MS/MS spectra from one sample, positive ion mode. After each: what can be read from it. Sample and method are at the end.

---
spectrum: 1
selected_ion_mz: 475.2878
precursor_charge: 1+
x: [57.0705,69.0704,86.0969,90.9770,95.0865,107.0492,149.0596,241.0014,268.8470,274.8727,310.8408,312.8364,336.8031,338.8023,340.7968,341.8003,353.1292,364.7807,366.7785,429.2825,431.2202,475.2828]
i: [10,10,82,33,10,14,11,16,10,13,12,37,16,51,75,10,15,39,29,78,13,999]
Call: Neutral losses: CH2O2 to 429.2825. Low-mass fragments fit 107.0492 C7H7O+, 86.0969 C5H12N+, 69.0704 C5H9+, 57.0705 C4H9+. Commonly read as 86.0969 (leucine or isoleucine immonium), though other structures fit. tR 49.1 min.

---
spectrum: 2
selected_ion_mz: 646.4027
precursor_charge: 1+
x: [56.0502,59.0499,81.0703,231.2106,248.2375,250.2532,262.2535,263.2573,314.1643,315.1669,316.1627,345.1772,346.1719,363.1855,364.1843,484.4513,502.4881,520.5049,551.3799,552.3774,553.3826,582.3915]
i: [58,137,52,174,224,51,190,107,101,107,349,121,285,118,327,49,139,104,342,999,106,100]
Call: Low-mass fragments fit 81.0703 C6H9+, 59.0499 C3H7O+. tR 49.2 min.

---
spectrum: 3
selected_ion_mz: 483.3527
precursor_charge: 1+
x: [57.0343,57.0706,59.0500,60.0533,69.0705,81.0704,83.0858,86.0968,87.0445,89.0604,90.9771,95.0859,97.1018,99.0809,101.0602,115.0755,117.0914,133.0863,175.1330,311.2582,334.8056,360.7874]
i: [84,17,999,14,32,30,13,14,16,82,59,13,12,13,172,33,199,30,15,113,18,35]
assignment: ["C3H5O+",null,"C3H7O+",null,null,null,null,null,null,"C4H9O2+",null,null,null,null,"C5H9O2+",null,"C6H13O2+",null,null,null,null,null]
Call: Likely PPG (8), CC(O)COC(C)COC(C)COC(C)COC(C)COC(C)COC(C)COC(C)CO or a close isomer (C24H50O9, [M+H]+). Class: Organooxygen compounds. (p = 0.81). tR 49.1 min.
Candidates for C24H50O9 [M+H]+, with the chance of each: PPG (8), CC(O)COC(C)COC(C)COC(C)COC(C)COC(C)COC(C)COC(C)CO, p=0.23 | CC(O)COC(C)COC(C)COC(C)COCC(C)OCC(C)OCC(C)OCC(C)O, p=0.13 | something else, p=0.64

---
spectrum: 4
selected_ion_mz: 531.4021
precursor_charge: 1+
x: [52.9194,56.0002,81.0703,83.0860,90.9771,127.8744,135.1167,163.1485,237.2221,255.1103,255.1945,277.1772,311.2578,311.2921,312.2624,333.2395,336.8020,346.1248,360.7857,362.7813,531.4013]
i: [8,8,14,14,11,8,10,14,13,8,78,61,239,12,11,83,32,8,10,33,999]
assignment: [null,null,"C6H9+","C6H11+",null,null,"C10H15+","C12H19+","C16H29O+",null,"C13H28NaO3+",null,"C19H35O3+",null,null,null,null,null,null,null,"C31H56NaO5+ precursor"]
Call: Likely formula C31H56O5 ([M+Na]+, ion C31H56NaO5+). Class: Glycerolipids. (p = 0.88). tR 49.1 min.

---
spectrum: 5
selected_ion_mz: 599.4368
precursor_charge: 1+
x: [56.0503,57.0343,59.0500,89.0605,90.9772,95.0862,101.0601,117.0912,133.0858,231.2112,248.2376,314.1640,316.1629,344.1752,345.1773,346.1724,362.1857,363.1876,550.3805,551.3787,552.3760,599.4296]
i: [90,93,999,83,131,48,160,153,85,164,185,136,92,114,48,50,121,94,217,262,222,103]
assignment: [null,"C3H5O+","C3H7O+","C4H9O2+",null,"C7H11+","C5H9O2+","C6H13O2+","C6H13O3+","C17H27+",null,null,null,null,null,null,null,null,null,"C28H55O10+",null,null]
Call: Likely PPG (10), CC(O)COC(C)COC(C)COC(C)COC(C)COC(C)COC(C)COC(C)COC(C)COC(C)CO or a close isomer (C30H62O11, [M+H]+). Class: Organooxygen compounds. (p = 0.72). tR 49.2 min.
Candidates for C30H62O11 [M+H]+, with the chance of each: PPG (10), CC(O)COC(C)COC(C)COC(C)COC(C)COC(C)COC(C)COC(C)COC(C)COC(C)CO, p=0.13 | something else, p=0.87

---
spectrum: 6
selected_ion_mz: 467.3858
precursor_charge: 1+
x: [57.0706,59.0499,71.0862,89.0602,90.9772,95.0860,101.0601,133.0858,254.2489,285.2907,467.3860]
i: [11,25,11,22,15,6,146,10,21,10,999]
assignment: ["C4H9+","C3H7O+","C5H11+",null,null,null,"C5H9O2+",null,null,null,"C30H52NaO2+ precursor"]
Call: Likely formula C30H52O2 ([M+Na]+, ion C30H52NaO2+). This ion alone may not settle the call. (p = 0.79). tR 49.1 min.

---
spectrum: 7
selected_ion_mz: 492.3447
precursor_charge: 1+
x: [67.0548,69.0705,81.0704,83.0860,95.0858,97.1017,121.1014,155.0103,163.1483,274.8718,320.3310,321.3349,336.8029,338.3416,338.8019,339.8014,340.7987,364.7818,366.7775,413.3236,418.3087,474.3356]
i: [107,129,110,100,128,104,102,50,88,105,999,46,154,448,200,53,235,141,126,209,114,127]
assignment: ["C5H7+","C5H9+","C6H9+","C6H11+","C7H11+","C7H13+","C9H13+","C3H8O5P+","C12H19+",null,"C22H42N+",null,null,"C22H44NO+",null,null,null,null,null,null,"C22H45NO4P+","C25H49NO5P+"]
Call: Likely the lipid LPE O-20:2 (C25H50NO6P, [M+H]+). (p = 0.83). tR 49.1 min.

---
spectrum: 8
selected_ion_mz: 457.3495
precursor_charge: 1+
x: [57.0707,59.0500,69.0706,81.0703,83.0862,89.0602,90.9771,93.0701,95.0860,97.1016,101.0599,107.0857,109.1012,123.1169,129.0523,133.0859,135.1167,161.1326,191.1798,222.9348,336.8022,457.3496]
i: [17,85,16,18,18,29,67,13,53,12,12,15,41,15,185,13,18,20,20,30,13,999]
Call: Low-mass fragments fit 161.1326 C12H17+, 135.1167 C10H15+, 133.0859 C6H13O3+, 123.1169 C9H15+, 109.1012 C8H13+, 107.0857 C8H11+, 101.0599 C5H9O2+, 97.1016 C7H13+, 95.0860 C7H11+, 93.0701 C7H9+, 89.0602 C4H9O2+, 83.0862 C6H11+, 81.0703 C6H9+, 69.0706 C5H9+. Commonly read as 89.0602 (polyethylene glycol unit), though other structures fit. tR 49.1 min.

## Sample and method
Organism: Bathymodiolus azoricus
Mass spectrometer: Q Exactive
Preparation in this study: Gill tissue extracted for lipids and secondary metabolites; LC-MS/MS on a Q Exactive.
Material: gill tissue
Title: Bathymodiolus comp
